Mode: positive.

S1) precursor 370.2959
- 69.070;4
- 97.101;18 C7H13+
- 99.045;100 C5H7O2+
- 100.049;7
- 158.117;13 C8H16NO2+
- 186.923;3
- 311.220;6
- 370.296;24 precursor
Ion C21H40NO4+, likely [M]+ of C21H40NO4; structure open. This scan alone may not settle the call. Estimated probability 0.73. Observed at 6.1 min.

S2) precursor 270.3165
- 85.103;1
- 102.127;3 C6H16N+
- 184.207;3
- 186.223;31 C12H28N+
- 187.225;3
- 270.316;100 precursor
The ion is C18H40N+. This scan alone may not settle the call. Estimated probability 0.98. Observed at 6.2 min.

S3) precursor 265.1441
- 84.962;3
- 121.027;6
- 123.045;11 C7H7O2+
- 135.045;47 C8H7O2+
- 153.054;33 C8H9O3+
- 154.057;4
- 167.073;31
- 193.122;6 C12H17O2+
- 223.133;100 C13H19O3+
- 224.137;11
Ion formula probably C15H21O4+. Another ion of the same compound would help confirm this. Estimated probability 0.58. Observed at 6.2 min.

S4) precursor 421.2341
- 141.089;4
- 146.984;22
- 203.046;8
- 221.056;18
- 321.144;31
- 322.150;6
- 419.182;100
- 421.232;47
Ion formula probably C18H39NaO7P+. This scan alone may not settle the call. Observed at 6.8 min.

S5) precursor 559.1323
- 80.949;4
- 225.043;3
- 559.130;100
Reads as siloxane background ion. This scan alone may not settle the call. Estimated probability 0.93. Observed at 8.5 min.

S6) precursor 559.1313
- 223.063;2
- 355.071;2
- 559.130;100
Reads as siloxane background ion. This scan alone may not settle the call. Estimated probability 0.93. Observed at 8.5 min.

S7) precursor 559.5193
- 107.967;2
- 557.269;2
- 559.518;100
The ion is C34H68N2NaO2+. Another ion of the same compound would help confirm this. Observed at 11.4 min.

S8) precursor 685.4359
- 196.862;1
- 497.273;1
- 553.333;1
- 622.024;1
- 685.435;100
Ion formula probably C42H63NaO4P+. Another ion of the same compound would help confirm this. Observed at 11.4 min.

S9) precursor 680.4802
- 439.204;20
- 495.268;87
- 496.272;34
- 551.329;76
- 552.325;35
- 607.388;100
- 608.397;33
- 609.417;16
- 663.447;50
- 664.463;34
Ion formula probably C42H67NO4P+. Observed at 11.5 min.

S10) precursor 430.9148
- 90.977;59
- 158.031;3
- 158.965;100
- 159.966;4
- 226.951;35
Likely salt cluster ion: C6H6O12Na7+. Estimated probability 0.84. Observed at 12.1 min.

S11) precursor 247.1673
- 83.062;5
- 88.077;6
- 107.062;11
- 124.087;100 C6H10N3+
- 125.088;8
- 148.087;28 C8H10N3+
- 165.112;12
Ion formula probably C12H19N6+. Estimated probability 0.74. Observed at 12.2 min.

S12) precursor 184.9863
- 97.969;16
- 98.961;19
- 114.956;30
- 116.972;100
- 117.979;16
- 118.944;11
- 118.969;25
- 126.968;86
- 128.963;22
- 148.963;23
Reads as inorganic or metal-containing ion. Estimated probability 0.80. Observed at 12.2 min.

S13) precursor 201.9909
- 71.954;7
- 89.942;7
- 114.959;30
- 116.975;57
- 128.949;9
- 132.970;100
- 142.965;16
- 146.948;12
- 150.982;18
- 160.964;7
Reads as inorganic or metal-containing ion. Estimated probability 0.80. Observed at 12.4 min.

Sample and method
Species: Homo sapiens
MS platform: maXis
Method: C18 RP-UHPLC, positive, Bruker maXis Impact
Clinical group: pregnant
Material: urine
Treatment: after probiotic supplement
Title: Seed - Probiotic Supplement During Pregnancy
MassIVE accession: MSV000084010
